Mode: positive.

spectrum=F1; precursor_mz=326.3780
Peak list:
	95.084  21
	184.205  23 (C12H26N+ loss of C10H22)
	186.222  319 (C12H28N+ loss of C10H20)
	187.226  29
	291.998  21
	326.379  1000 (C22H48N+ precursor)
Call: [M]+ of C22H48N; probably Didecyl-dimethylammonium, CCCCCCCCCC[N+](C)(C)CCCCCCCCCC or a near isomer. Class: Organonitrogen compounds. Estimated probability 0.81. RT 7.5 min.
Candidates for C22H48N [M]+, with the chance of each: Didecyl-dimethylammonium, CCCCCCCCCC[N+](C)(C)CCCCCCCCCC (48%); not listed (52%)

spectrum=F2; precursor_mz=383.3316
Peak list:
	85.029  905
	133.104  167
	145.101  346 (C11H13+)
	157.102  181 (C12H13+)
	159.115  160 (C12H15+)
	161.132  215 (C12H17+)
	173.132  198 (C13H17+)
	199.151  165
	213.165  289 (C16H21+ loss of C11H22O)
	227.180  307 (C17H23+ loss of C10H20O)
	239.179  238 (C18H23+ loss of C9H20O)
	253.194  230 (C19H25+ loss of C8H18O)
	254.202  301
	255.212  280 (C19H27+ loss of C8H16O)
	281.227  238 (C21H29+ loss of C6H14O)
	283.246  163
	327.250  157
	365.321  1000 (C27H41+ loss of H2O)
Call: Ion C27H43O+, likely [M+H-2H2O]+ of C27H46O3; structure open. Class: Steroids and steroid derivatives. Estimated probability 0.87. RT 6.4 min.

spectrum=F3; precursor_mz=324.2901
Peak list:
	82.065  85 (C5H8N+)
	252.266  125 (C17H34N+ loss of C3H4O2)
	253.271  30
	264.269  1000 (C18H34N+ loss of C2H4O2)
	265.271  182
	282.277  35
Call: Likely the lipid Cer 20:1;O2 (C20H39NO3, [M+H-H2O]+). Estimated probability 0.74. RT 7.3 min.

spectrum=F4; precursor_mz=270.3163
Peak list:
	100.075  14
	121.099  18
	123.080  16
	156.176  34 (C10H22N+ loss of C8H18)
	157.177  14
	158.191  447 (C10H24N+ loss of C8H16)
	159.192  33
	270.316  1000 (C18H40N+ precursor)
Call: [M]+ of C18H40N, probably Dimethyldioctylammonium, CCCCCCCC[N+](C)(C)CCCCCCCC. Class: Organonitrogen compounds. Estimated probability 0.83. RT 6.4 min.
Candidates for C18H40N [M]+, with the chance of each: Dimethyldioctylammonium, CCCCCCCC[N+](C)(C)CCCCCCCC (83%); not listed (17%)

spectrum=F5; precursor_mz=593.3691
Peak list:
	95.085  100 (C7H11+)
	109.101  113 (C8H13+)
	161.098  137
	180.101  103
	193.196  105 (C14H25+)
	215.143  166 (C15H19O+)
	227.143  243 (C16H19O+)
	229.158  124 (C16H21O+)
	241.158  118 (C17H21O+)
	257.225  110 (C19H29+)
	269.192  120 (C19H25O+)
	363.306  156 (C27H39+)
	381.317  1000 (C27H41O+)
	382.318  303
	399.325  984 (C27H43O2+ loss of C6H10O7)
	400.332  227
	417.339  342 (C27H45O3+ loss of C6H8O6)
	418.341  142
Call: Ion C33H53O9+, likely [M+H]+ of C33H52O9; structure open. Estimated probability 0.73. RT 6.2 min.

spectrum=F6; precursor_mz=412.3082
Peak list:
	85.028  575 (C4H5O2+)
	93.072  230
	95.087  315 (C7H11+)
	105.070  367 (C8H9+)
	107.085  360 (C8H11+)
	121.101  443 (C9H13+)
	133.100  319 (C10H13+)
	135.116  340 (C10H15+)
	145.101  443 (C11H13+)
	159.118  608 (C12H15+)
	175.149  243 (C13H19+)
	202.170  226
	213.166  241 (C16H21+ loss of C7H21NO5)
	223.204  271 (C15H27O+ loss of C8H15NO4)
	227.182  468
	356.268  258
	397.312  543
	412.308  1000 (C23H42NO5+ precursor)
Call: A weak lead: CAR 16:2;O, C23H41NO5, [M+H]+. This scan alone may not settle the call. Estimated probability 0.82. RT 5.8 min.

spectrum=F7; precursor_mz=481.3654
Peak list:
	95.085  181 (C7H11+)
	121.101  180 (C9H13+)
	133.101  183 (C10H13+)
	135.116  280 (C10H15+)
	149.132  191 (C11H17+)
	161.132  264 (C12H17+)
	163.148  345 (C12H19+)
	165.091  390 (C10H13O2+)
	175.149  238 (C13H19+)
	177.163  240
	189.164  243 (C14H21+)
	203.180  427 (C15H23+)
	215.179  232 (C16H23+)
	217.195  180
	229.195  312 (C17H25+)
	423.363  353
	441.371  252
	481.367  1000 (C30H50NaO3+ precursor)
Call: Ion C30H50NaO3+, likely [M+Na]+ of C30H50O3; structure open. This scan alone may not settle the call. Estimated probability 0.81. RT 7.6 min.

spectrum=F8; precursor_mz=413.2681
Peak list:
	85.028  107 (C4H5O2+)
	95.087  49 (C7H11+)
	107.086  38 (C8H11+)
	121.101  62 (C9H13+)
	135.117  40 (C10H15+)
	145.051  30 (C6H9O4+)
	145.101  31 (C11H13+)
	147.116  33
	159.115  59
	161.133  31 (C12H17+)
	175.147  36
	191.181  43 (C14H23+)
	199.149  29 (C15H19+)
	213.165  37 (C16H21+)
	215.179  31
	289.214  33
	397.312  130
	413.267  1000 (C24H38NaO4+ precursor)
Call: Ion C24H38NaO4+, likely [M+Na]+ of C24H38O4; structure open. Class: Steroids and steroid derivatives. Estimated probability 0.80. RT 6.0 min.
Candidates for C24H38O4 [M+Na]+, with the chance of each: Apocholic acid, CC(CCC(=O)O)C1CCC2=C3CCC4CC(O)CCC4(C)C3CC(O)C21C (30%); 7alpha-hydroxy-3-oxo-5beta-cholan-24-oate, CC(CCC(=O)O)C1CCC2C3C(O)CC4CC(=O)CCC4(C)C3CCC12C (24%); CC(CCC(=O)O)C1CCC2C3CC(=O)C4CC(O)CCC4(C)C3CCC12C (7%); 3beta-Hydroxy-11-oxo-5beta-cholan-24-oic Acid, CC(CCC(=O)O)C1CCC2C3CCC4CC(O)CCC4(C)C3C(=O)CC12C (4%); not listed (35%)

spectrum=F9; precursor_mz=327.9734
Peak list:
	114.995  35 (C5H4ClO+)
	116.991  71
	121.102  34
	135.115  47
	140.997  45
	142.006  343 (C6H5ClNO+ loss of C3HClF6)
	143.009  41
	144.001  101
	160.978  33
	176.974  28
	239.158  30
	264.987  235 (C8H4ClF6O+ loss of CH2ClN)
	265.988  42
	266.983  83
	291.996  441 (C9H5ClF6NO+ loss of HCl)
	293.003  233
	293.997  121
	327.972  1000 (C9H6Cl2F6NO+ precursor)
Call: Ion C9H6Cl2F6NO+, likely [M+H]+ of C9H5Cl2F6NO; structure open. Estimated probability 0.87. RT 6.7 min.
Candidates for C9H5Cl2F6NO [M+H]+, with the chance of each: 2,5-dichloro-4-(1,1,2,3,3,3-hexafluoropropoxy)aniline, Nc1cc(Cl)c(OC(F)(F)C(F)C(F)(F)F)cc1Cl (48%); Nc1c(Cl)cc(OC(F)(F)C(F)C(F)(F)F)cc1Cl (in silico) (3%); not listed (49%)

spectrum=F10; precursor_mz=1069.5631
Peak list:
	127.039  88 (C6H7O3+)
	141.019  78 (C6H5O4+)
	145.050  259 (C6H9O4+)
	147.066  82 (C6H11O4+)
	201.165  60 (C15H21+)
	203.181  73 (C15H23+)
	217.196  108 (C16H25+)
	365.322  62 (C27H41+)
	405.355  208
	406.355  88
	423.364  1000 (C30H47O+)
	424.369  348
	425.371  43
	441.375  67 (C30H49O2+)
	567.407  124
	568.411  53
	581.387  69
	599.398  98
Call: [M+H]+ of C54H84O21; probably Soyasaponin bg, CC1=C(O)C(=O)CC(OC2CC(C)(C)CC3C4=CCC5C6(C)CCC(OC7OC(C(=O)O)C(O)C(O)C7OC7OC(CO)C(O)C(O)C7OC7OC(C)C(O)C(O)C7O)C(C)(CO)C6CCC5(C)C4(C)CCC23C)O1 or a near isomer. Estimated probability 0.72. RT 5.9 min.
Candidates for C54H84O21 [M+H]+, with the chance of each: Soyasaponin bg, CC1=C(O)C(=O)CC(OC2CC(C)(C)CC3C4=CCC5C6(C)CCC(OC7OC(C(=O)O)C(O)C(O)C7OC7OC(CO)C(O)C(O)C7OC7OC(C)C(O)C(O)C7O)C(C)(CO)C6CCC5(C)C4(C)CCC23C)O1 (72%); not listed (28%)

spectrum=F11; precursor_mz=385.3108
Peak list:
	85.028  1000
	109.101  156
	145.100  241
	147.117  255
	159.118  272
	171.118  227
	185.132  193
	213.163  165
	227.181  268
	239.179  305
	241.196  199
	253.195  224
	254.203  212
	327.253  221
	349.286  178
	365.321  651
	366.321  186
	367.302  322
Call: Neutral losses: H2O to 367.302, 2 H2O to 349.286. Low-mass fragments fit 159.118 C12H15+, 147.117 C11H15+. No confident formula. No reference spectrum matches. RT 6.4 min.

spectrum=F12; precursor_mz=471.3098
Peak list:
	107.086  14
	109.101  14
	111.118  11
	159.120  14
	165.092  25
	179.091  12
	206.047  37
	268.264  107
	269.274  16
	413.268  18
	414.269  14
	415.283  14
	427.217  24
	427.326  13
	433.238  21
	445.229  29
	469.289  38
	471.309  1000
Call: Ion formula probably C27H44NaO5+. Another ion of the same compound would help confirm this. RT 6.1 min.

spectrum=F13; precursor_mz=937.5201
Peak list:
	109.028  443 (C6H5O2+)
	109.103  58 (C8H13+)
	127.042  152
	139.037  107
	169.049  1000 (C8H9O4+)
	170.048  61
	211.059  94 (C10H11O5+)
	271.085  74
	331.100  148 (C14H19O9+)
	332.106  89
	457.366  64 (C30H49O3+)
	458.369  55
	589.310  85 (C25H49O15+)
Call: Ion C49H77O17+, likely [M+H]+ of C49H76O17; structure open. Class: Prenol lipids. Estimated probability 0.86. RT 6.9 min.

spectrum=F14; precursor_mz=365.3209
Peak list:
	143.088  181
	145.102  128 (C11H13+)
	155.084  155 (C12H11+)
	169.101  334 (C13H13+ loss of C14H28)
	170.108  375
	171.116  441 (C13H15+ loss of C14H26)
	184.121  143
	185.129  136
	196.125  318
	210.137  122
	211.147  1000 (C16H19+ loss of C11H22)
	237.165  229 (C18H21+ loss of C9H20)
	252.186  350
	253.192  150
	283.242  376 (C21H31+ loss of C6H10)
	297.256  263 (C22H33+ loss of C5H8)
	309.259  316 (C23H33+ loss of C4H8)
	365.320  221 (C27H41+ precursor)
Call: Ion formula probably C27H41+. Estimated probability 0.75. RT 7.0 min.
Candidates, with the chance of each: Cc1cc2c(c3c1C(C(C)CCCC(C)C)CC3)CCC1CC(O)CCC21C as [M+H-H2O]+ (9%); Cc1c2c(cc3c1CCC1(C)C3CCC1C(C)CCCC(C)C)C=CCC2 as [M+H]+ (5%); not listed (86%)

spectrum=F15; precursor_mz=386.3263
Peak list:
	85.029  1000 (C4H5O2+)
	86.032  59
	95.086  113 (C7H11+)
	107.086  66 (C8H11+)
	133.102  65 (C10H13+)
	144.098  127
	145.103  79
	149.134  61
	159.117  121 (C12H15+)
	173.132  73 (C13H17+)
	185.134  70 (C14H17+)
	213.165  92
	255.207  84
	327.254  166 (C19H35O4+ loss of C3H9N)
	349.289  69
	365.320  93
	366.324  127
	386.327  627 (C22H44NO4+ precursor)
Call: Ion formula probably C22H44NO4+. Class: Fatty Acyls. Estimated probability 0.80. RT 6.4 min.

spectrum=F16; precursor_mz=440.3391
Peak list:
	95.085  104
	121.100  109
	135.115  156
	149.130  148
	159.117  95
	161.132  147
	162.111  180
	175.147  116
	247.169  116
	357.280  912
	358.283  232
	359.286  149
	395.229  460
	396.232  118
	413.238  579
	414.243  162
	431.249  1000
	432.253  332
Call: Ion formula probably C25H46NO5+. The call may need more than this one scan. Much of the strong signal is not assigned to this ion. RT 6.3 min.

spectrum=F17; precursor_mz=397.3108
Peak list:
	105.070  211 (C8H9+)
	119.086  132 (C9H11+)
	121.101  135 (C9H13+)
	133.102  135 (C10H13+)
	135.117  119 (C10H15+)
	145.102  289 (C11H13+)
	147.117  198 (C11H15+)
	159.118  434 (C12H15+)
	161.134  165 (C12H17+)
	199.150  165 (C15H19+ loss of C12H22O2)
	201.162  133 (C15H21+ loss of C12H20O2)
	213.165  231 (C16H21+ loss of C11H20O2)
	227.180  176 (C17H23+ loss of C10H18O2)
	255.209  151 (C19H27+ loss of C8H14O2)
	289.216  141 (C19H29O2+ loss of C8H12)
	303.229  142
	379.317  201
	397.311  1000 (C27H41O2+ precursor)
Call: Ion C27H41O2+, likely [M+H-2H2O]+ of C27H44O4; structure open. Class: Steroids and steroid derivatives. Estimated probability 0.77. RT 6.4 min.

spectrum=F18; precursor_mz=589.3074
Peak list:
	124.074  84
	180.102  398 (C10H14NO2+)
	181.106  51
	215.179  40
	271.144  46 (C16H19N2O2+)
	299.139  1000 (C17H19N2O3+)
	300.142  284
	301.146  68
	303.171  146 (C17H23N2O3+)
	315.225  44 (C16H31N2O4+)
	464.221  152
	465.221  97 (C30H29N2O3+ loss of C3H12N2O3)
	558.017  49
	589.312  105
Call: Tentatively C=CC1=C(C)C(Cc2[nH]c(Cc3[nH]c(C=C4NC(=O)C(C)=C4CC)c(C)c3CCC(=O)O)c(CCC(=O)O)c2C)NC1=O or a related isomer (C33H40N4O6, [M+H]+). Class: Tetrapyrroles and derivatives. Estimated probability 0.51. RT 6.9 min.

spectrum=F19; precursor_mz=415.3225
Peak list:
	85.029  756 (C4H5O2+)
	95.085  196 (C7H11+)
	109.101  214 (C8H13+)
	119.087  168 (C9H11+)
	121.102  178 (C9H13+)
	133.100  182 (C10H13+)
	135.120  207
	145.102  325 (C11H13+)
	147.117  326 (C11H15+)
	159.116  203 (C12H15+)
	161.134  192 (C12H17+)
	173.133  237 (C13H17+)
	213.166  191 (C16H21+)
	255.213  230 (C19H27+ loss of C8H16O3)
	289.218  307 (C19H29O2+ loss of C8H14O)
	397.310  595 (C27H41O2+ loss of H2O)
	413.268  1000
	415.324  451 (C27H43O3+ precursor)
Call: The ion is C27H43O3+. Class: Steroids and steroid derivatives. Estimated probability 1.00. RT 6.0 min.

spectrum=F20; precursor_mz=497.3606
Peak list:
	95.086  100 (C7H11+)
	107.087  91 (C8H11+)
	121.100  86
	133.101  93 (C10H13+)
	147.117  90 (C11H15+)
	149.133  158 (C11H17+)
	159.117  76 (C12H15+)
	161.132  108 (C12H17+)
	175.148  116 (C13H19+)
	179.072  79 (C10H11O3+)
	189.164  127 (C14H21+)
	201.163  91
	219.175  77 (C15H23O+)
	233.191  94 (C16H25O+)
	421.344  164
	439.356  130
	457.372  110 (C30H49O3+ loss of HNaO)
	497.361  1000 (C30H50NaO4+ precursor)
Call: Ion C30H50NaO4+, likely [M+Na]+ of C30H50O4; structure open. Estimated probability 0.81. RT 6.7 min.

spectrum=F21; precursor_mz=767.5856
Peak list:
	135.119  43 (C10H15+)
	147.117  36
	161.133  34
	221.154  30
	247.170  45 (C16H23O2+)
	261.186  32
	321.261  38
	339.271  194 (C24H35O+)
	340.276  37
	355.266  39
	357.281  1000 (C24H37O2+)
	358.285  284
	359.288  35
	375.290  90 (C24H39O3+)
Call: Tentatively CC(CCC(=O)OC1CCC2(C)C(CCC3C2CC(O)C2(C)C(C(C)CCC(=O)O)CCC32)C1)C1CCC2C3CCC4CC(O)CCC4(C)C3CC(O)C12C or a related isomer (C48H78O7, [M+H]+). Class: Steroids and steroid derivatives. Estimated probability 0.52. RT 5.9 min.
Candidates for C48H78O7 [M+H]+, with the chance of each: CC(CCC(=O)OC1CCC2(C)C(C1)CC(O)C1C2CCC2(C)C(C(C)CCC(=O)O)CCC12)C1CCC2C3C(O)CC4CC(O)CCC4(C)C3CCC12C (12%); CC(CCC(=O)OC1CCC2(C)C(CCC3C2CC(O)C2(C)C(C(C)CCC(=O)O)CCC32)C1)C1CCC2C3CCC4CC(O)CCC4(C)C3CC(O)C12C (8%); CC(CCC(=O)O)C1CCC2C3C(O)CC4CC(OC(=O)CCC(C)C5CCC6C7CCC8CC(O)CCC8(C)C7CC(O)C56C)CCC4(C)C3CCC12C (3%); CC(CCC(=O)OC1CCC2(C)C(C1)CC(O)C1C2CCC2(C)C(C(C)CCC(=O)O)CCC12)C1CCC2C3CC(O)C4CC(O)CCC4(C)C3CCC12C (3%); CC(CCC(=O)OC1CC2CC(O)CCC2(C)C2CCC3(C)C(C(C)CCC(=O)O)CCC3C12)C1CCC2C3C(O)CC4CC(O)CCC4(C)C3CCC12C (3%); not listed (71%)

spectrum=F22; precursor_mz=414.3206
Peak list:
	85.029  164 (C4H5O2+)
	107.085  110 (C8H11+)
	109.100  83 (C8H13+)
	119.086  1000 (C9H11+)
	120.088  88
	135.081  227 (C9H11O+)
	145.102  98 (C11H13+)
	159.116  114 (C12H15+)
	161.134  104
	163.113  86 (C11H15O+)
	183.119  77 (C14H15+)
	197.132  173 (C15H17+)
	199.149  93 (C15H19+)
	211.148  109 (C16H19+)
	225.162  118 (C17H21+ loss of C6H23NO5)
	269.191  96
	395.295  297
	414.324  201 (C23H44NO5+ precursor)
Call: Ion formula probably C23H44NO5+. This scan alone may not settle the call. Estimated probability 0.84. RT 6.1 min.

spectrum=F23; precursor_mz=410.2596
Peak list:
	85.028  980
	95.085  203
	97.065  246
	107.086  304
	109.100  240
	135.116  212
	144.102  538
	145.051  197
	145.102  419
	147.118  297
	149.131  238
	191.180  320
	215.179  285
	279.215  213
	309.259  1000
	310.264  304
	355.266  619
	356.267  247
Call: Low-mass fragments fit 145.102 C11H13+, 107.086 C8H11+. No confident formula. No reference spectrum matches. RT 6.0 min.

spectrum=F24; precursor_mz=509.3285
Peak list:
	107.085  52 (C8H11+)
	137.097  73 (C9H13O+)
	149.096  53 (C10H13O+)
	165.091  1000 (C10H13O2+)
	166.094  96
	205.122  292 (C13H17O2+)
	206.131  69
	245.048  965 (C10H13O5S+)
	246.050  111
	285.076  234 (C13H17O5S+)
	431.257  52
	477.306  52 (C28H45O4S+ loss of CH4O)
	489.283  91
	507.323  54
Call: Ion C29H49O5S+, likely [M+H]+ of C29H48O5S; structure open. Estimated probability 0.87. RT 6.9 min.
Candidates for C29H48O5S [M+H]+, with the chance of each: Cc1c(C)c2c(c(C)c1OS(=O)(=O)O)CCC(C)(C=CCC(C)CCCC(C)CCCC(C)C)O2 (in silico) (10%); not listed (90%)

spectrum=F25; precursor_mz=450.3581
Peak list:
	81.070  161 (C6H9+)
	85.028  166 (C4H5O2+)
	95.085  222 (C7H11+)
	105.069  62 (C8H9+)
	109.100  212 (C8H13+)
	123.118  101 (C9H15+)
	137.133  135 (C10H17+)
	144.102  228 (C7H14NO2+)
	145.102  73
	159.118  81 (C12H15+)
	161.132  60 (C12H17+)
	177.165  68 (C13H21+)
	203.178  54 (C15H23+)
	213.163  60 (C16H21+)
	289.215  56 (C19H29O2+ loss of C8H19NO2)
	397.310  184 (C27H41O2+ loss of 2 H2O + NH3)
	398.316  70
	450.359  1000 (C27H48NO4+ precursor)
Call: Ion formula probably C27H48NO4+. Estimated probability 0.84. RT 6.8 min.
Candidates for C27H44O4 [M+NH4]+, with the chance of each: Calcitetrol, C=C1C(=CC=C2CCCC3(C)C2CCC3C(C)CCC(O)C(C)(C)O)CC(O)CC1O (11%); 3beta,7alpha-Dihydroxy-5-cholestenoate, CC(CCCC(C)C1CCC2C3C(O)C=C4CC(O)CCC4(C)C3CCC12C)C(=O)O (5%); not listed (84%)

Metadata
Species: Acinonyx jubatus
Mass spectrometer: maXis
Study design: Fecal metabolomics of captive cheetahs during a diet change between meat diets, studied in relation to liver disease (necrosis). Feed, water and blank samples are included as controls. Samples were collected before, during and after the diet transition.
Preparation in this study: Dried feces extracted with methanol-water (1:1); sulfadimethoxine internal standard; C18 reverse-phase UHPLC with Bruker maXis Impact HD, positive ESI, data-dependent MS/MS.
Sample: health: healthy; treatment: original diet (Special Beef); material: feces; method: C18 positive ESI maXis
Data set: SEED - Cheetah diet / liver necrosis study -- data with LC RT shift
